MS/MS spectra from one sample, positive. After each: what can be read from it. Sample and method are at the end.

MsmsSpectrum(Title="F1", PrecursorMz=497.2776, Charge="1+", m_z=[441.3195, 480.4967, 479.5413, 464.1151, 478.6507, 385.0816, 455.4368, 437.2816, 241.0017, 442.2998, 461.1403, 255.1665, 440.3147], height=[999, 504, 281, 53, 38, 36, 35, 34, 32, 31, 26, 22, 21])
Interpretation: The ion is C28H43NaO4P+. This ion alone may not settle the call. Much of the strong signal is not assigned to this ion. Retention 4747 s.

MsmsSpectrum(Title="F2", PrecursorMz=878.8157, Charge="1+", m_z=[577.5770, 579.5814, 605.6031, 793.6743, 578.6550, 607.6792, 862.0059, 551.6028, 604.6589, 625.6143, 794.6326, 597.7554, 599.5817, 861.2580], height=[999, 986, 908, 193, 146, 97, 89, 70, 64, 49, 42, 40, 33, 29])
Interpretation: Ion formula probably C55H108NO6+. The call may need more than this one scan. Retention 4740 s.

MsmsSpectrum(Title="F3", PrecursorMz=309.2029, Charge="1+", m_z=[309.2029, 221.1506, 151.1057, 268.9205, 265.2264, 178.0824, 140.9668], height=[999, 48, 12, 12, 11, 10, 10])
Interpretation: C16H30NaO4+; most likely C16H30O4 as [M+Na]+. No structure assigned. Retention 4743 s.

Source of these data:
Organism or sample type: Homo sapiens
Acquired on: LTQ Orbitrap Velos
Preparation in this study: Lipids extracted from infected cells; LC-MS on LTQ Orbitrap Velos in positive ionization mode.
Treatment: mock infection
Material: cells
Method: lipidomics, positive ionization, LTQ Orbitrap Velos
Dose: MOI 5
Time: 12 h post-infection
Strain: 2B4
Title: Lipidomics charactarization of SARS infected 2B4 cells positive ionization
